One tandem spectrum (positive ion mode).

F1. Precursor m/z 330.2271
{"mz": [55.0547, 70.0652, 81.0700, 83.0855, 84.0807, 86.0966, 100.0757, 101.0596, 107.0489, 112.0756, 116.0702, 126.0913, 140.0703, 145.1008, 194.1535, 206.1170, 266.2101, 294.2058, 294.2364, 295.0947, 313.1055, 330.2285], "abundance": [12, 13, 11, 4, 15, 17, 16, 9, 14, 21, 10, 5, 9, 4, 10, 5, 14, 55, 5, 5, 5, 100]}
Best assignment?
Losses from the precursor: 2 H2O to 294.2058. Tentative composition C17H32NO5+. RT 3.4 min.

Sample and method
Sample origin: Homo sapiens
MS platform: Q Exactive
Preparation in this study: Fecal samples (200 mg in 1 ml) extracted and analysed by C18 reversed-phase UHPLC on a Thermo Q Exactive in positive mode.
Material: stool
Treatment: stored dry (no buffer)
Method: C18 RP UHPLC positive, Q Exactive
Project: Neurogerm Core buffer-stored samples.
